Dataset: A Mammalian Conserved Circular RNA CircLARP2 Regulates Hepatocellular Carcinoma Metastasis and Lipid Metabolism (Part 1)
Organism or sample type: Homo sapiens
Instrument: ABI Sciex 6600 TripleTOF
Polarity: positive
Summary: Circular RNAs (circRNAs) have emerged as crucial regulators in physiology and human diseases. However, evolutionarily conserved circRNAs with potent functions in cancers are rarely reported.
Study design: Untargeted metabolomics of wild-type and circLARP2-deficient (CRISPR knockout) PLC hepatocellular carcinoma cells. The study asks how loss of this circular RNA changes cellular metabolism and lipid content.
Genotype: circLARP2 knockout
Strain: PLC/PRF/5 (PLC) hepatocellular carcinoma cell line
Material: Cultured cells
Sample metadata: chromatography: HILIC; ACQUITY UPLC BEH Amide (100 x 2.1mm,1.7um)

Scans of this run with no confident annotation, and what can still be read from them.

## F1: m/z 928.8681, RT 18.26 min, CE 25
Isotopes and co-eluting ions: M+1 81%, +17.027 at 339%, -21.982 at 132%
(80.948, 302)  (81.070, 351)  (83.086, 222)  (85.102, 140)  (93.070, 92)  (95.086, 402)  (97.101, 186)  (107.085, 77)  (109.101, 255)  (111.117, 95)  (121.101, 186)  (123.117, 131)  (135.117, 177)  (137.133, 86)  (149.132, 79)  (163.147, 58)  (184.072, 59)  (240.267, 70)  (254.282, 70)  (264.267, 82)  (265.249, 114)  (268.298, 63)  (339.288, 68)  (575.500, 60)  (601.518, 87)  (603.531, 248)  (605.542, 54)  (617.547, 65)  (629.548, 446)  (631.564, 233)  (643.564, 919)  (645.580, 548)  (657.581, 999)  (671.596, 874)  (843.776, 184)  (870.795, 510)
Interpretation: Fragments with one fitting formula: 137.133 C10H17+, 135.117 C10H15+, 123.117 C9H15+, 121.101 C9H13+, 111.117 C8H15+, 109.101 C8H13+, 107.085 C8H11+, 97.101 C7H13+, 95.086 C7H11+, 93.070 C7H9+, 85.102 C6H13+, 83.086 C6H11+, 81.070 C6H9+.

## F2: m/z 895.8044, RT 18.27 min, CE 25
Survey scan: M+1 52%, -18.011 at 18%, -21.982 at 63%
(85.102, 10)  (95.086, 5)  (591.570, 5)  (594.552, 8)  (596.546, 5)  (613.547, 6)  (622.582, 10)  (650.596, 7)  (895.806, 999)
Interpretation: The ion is C57H108NaO5+. Another ion of the same compound would help confirm this.

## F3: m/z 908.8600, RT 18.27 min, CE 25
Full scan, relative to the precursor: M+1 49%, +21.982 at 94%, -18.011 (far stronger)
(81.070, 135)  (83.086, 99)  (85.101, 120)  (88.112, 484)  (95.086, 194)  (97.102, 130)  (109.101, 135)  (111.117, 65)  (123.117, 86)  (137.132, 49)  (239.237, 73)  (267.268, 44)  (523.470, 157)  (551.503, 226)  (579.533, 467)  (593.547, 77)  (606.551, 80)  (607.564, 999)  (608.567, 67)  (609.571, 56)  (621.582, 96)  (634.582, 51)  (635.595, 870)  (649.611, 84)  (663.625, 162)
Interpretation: The ion is C57H114NO6+.

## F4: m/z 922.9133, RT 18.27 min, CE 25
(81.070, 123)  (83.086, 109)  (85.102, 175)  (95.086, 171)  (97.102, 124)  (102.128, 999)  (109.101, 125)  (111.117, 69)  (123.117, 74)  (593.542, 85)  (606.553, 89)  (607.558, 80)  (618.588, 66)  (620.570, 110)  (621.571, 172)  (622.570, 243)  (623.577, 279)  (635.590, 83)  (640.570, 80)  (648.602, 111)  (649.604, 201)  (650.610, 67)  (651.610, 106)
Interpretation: Fragments with one fitting formula: 123.117 C9H15+, 111.117 C8H15+, 109.101 C8H13+, 102.128 C6H16N+, 97.102 C7H13+, 95.086 C7H11+, 85.102 C6H13+, 81.070 C6H9+. The spectrum may be mixed.

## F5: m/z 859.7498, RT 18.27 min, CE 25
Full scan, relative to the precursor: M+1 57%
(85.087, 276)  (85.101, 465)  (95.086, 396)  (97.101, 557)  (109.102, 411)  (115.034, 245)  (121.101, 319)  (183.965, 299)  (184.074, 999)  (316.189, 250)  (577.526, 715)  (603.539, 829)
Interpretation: Fragments with one fitting formula: 121.101 C9H13+, 109.102 C8H13+, 97.101 C7H13+, 95.086 C7H11+, 85.101 C6H13+.

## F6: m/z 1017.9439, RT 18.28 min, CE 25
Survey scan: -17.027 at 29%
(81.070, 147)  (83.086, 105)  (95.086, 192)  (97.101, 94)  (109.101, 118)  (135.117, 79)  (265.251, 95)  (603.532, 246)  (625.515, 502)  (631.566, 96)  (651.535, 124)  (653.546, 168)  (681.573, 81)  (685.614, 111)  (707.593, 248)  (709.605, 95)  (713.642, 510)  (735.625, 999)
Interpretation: Fragments with one fitting formula: 135.117 C10H15+, 109.101 C8H13+, 97.101 C7H13+, 95.086 C7H11+, 83.086 C6H11+, 81.070 C6H9+.

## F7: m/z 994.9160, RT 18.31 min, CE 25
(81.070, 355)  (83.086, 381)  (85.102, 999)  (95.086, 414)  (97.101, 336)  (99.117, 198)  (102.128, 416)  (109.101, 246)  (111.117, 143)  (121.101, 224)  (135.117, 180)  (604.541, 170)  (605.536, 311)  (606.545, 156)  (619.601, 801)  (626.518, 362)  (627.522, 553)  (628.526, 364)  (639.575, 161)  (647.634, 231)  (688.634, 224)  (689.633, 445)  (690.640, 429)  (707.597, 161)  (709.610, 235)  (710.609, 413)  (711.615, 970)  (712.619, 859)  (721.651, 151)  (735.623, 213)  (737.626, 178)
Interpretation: Fragments with one fitting formula: 135.117 C10H15+, 121.101 C9H13+, 111.117 C8H15+, 109.101 C8H13+, 102.128 C6H16N+, 99.117 C7H15+, 97.101 C7H13+, 95.086 C7H11+, 85.102 C6H13+, 83.086 C6H11+, 81.070 C6H9+.

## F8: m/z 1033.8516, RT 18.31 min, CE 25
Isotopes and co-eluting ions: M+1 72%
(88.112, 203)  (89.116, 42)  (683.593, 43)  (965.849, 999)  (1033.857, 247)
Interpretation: The ion is C65H118KO6+. Another ion of the same compound would help confirm this.

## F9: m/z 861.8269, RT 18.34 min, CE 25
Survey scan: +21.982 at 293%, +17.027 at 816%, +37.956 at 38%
(81.070, 120)[C6H9+]  (83.086, 165)[C6H11+]  (85.102, 875)[C6H13+]  (95.086, 148)[C7H11+]  (97.101, 173)[C7H13+]  (99.117, 148)[C7H15+]  (109.101, 122)[C8H13+]  (111.117, 95)[C8H15+]  (113.132, 97)[C8H17+]  (121.101, 53)[C9H13+]  (123.117, 77)[C9H15+]  (125.132, 45)[C9H17+]  (127.148, 76)[C9H19+]  (135.117, 43)[C10H15+]  (137.133, 43)[C10H17+]  (141.164, 67)[C10H21+]  (149.132, 45)[C11H17+]  (155.179, 59)[C11H23+]  (184.074, 67)  (197.081, 82)[C10H13O4+]  (537.522, 57)  (551.539, 171)[C36H71O3+]  (563.538, 45)  (565.553, 265)  (577.524, 123)  (579.571, 372)[C38H75O3+]  (591.548, 261)  (605.586, 999)[C40H77O3+]  (619.566, 101)[C40H75O4+]  (861.838, 202)
Interpretation: Ion formula probably C56H109O5+.

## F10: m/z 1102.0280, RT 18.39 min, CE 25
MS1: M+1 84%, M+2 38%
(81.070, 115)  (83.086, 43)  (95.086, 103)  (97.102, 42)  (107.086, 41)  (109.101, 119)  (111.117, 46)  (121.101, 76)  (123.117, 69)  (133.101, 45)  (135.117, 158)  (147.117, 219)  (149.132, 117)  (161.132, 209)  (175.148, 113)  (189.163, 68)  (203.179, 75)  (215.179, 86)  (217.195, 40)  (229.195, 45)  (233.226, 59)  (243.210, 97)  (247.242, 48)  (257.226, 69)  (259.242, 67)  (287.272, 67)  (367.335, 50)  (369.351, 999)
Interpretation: Fragments with one fitting formula: 161.132 C12H17+, 149.132 C11H17+, 147.117 C11H15+, 135.117 C10H15+, 123.117 C9H15+, 121.101 C9H13+, 109.101 C8H13+, 95.086 C7H11+, 81.070 C6H9+.

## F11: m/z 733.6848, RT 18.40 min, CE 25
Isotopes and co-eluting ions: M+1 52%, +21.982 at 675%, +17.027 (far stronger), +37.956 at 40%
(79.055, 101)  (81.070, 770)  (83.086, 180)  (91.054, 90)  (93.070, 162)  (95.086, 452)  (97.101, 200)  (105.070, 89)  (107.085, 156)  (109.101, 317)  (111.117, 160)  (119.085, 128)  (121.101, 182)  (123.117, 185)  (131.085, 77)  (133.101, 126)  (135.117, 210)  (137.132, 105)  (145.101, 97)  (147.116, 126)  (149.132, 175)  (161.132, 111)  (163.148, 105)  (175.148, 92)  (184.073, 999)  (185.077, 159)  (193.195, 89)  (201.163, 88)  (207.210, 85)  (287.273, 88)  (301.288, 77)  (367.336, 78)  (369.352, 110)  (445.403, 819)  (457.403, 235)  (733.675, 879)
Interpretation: Fragments with one fitting formula: 163.148 C12H19+, 161.132 C12H17+, 149.132 C11H17+, 147.116 C11H15+, 145.101 C11H13+, 137.132 C10H17+, 135.117 C10H15+, 133.101 C10H13+, 131.085 C10H11+, 123.117 C9H15+, 121.101 C9H13+, 119.085 C9H11+, 111.117 C8H15+, 109.101 C8H13+, 107.085 C8H11+, 105.070 C8H9+, 97.101 C7H13+, 95.086 C7H11+, 93.070 C7H9+, 91.054 C7H7+, 83.086 C6H11+, 81.070 C6H9+, 79.055 C6H7+.

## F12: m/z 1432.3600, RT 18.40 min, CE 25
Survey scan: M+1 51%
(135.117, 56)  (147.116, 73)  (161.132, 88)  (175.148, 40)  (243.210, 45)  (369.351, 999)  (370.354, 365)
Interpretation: Fragments with one fitting formula: 161.132 C12H17+, 147.116 C11H15+, 135.117 C10H15+.

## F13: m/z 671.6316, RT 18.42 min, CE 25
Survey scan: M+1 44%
(81.070, 310)[C6H9+]  (83.086, 697)[C6H11+]  (85.102, 222)[C6H13+]  (93.070, 52)[C7H9+]  (95.086, 342)[C7H11+]  (97.101, 781)[C7H13+]  (107.086, 56)[C8H11+]  (109.101, 260)[C8H13+]  (111.117, 401)[C8H15+]  (121.101, 130)[C9H13+]  (123.117, 154)[C9H15+]  (125.132, 115)[C9H17+]  (135.117, 121)[C10H15+]  (137.132, 70)[C10H17+]  (147.117, 32)[C11H15+]  (149.132, 79)[C11H17+]  (151.148, 49)[C11H19+]  (161.132, 44)[C12H17+]  (163.148, 54)[C12H19+]  (175.148, 37)[C13H19+]  (177.163, 39)[C13H21+]  (191.179, 38)  (289.287, 35)  (307.299, 66)[C21H39O+]  (671.637, 999)[C45H83O3+ (precursor)]
Interpretation: Ion formula probably C45H83O3+. Another ion of the same compound would help confirm this. Confidence 0.85.

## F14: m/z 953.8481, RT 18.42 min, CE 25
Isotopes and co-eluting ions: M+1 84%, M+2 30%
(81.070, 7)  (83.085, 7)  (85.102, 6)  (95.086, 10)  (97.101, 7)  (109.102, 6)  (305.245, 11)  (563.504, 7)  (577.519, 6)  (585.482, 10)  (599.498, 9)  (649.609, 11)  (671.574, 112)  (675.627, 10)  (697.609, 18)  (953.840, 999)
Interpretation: Fragments with one fitting formula: 109.102 C8H13+, 97.101 C7H13+, 95.086 C7H11+, 85.102 C6H13+, 81.070 C6H9+.

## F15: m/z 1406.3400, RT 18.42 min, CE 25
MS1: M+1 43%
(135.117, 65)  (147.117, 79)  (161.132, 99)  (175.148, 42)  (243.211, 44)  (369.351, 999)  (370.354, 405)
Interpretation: Fragments with one fitting formula: 161.132 C12H17+, 147.117 C11H15+, 135.117 C10H15+.

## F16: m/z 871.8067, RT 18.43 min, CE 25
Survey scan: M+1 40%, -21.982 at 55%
(85.102, 11)[C6H13+]  (565.555, 8)[C37H73O3+]  (587.536, 5)  (593.584, 7)  (615.566, 6)  (871.806, 999)[C55H108NaO5+ (precursor)]
Interpretation: Ion formula probably C55H108NaO5+.
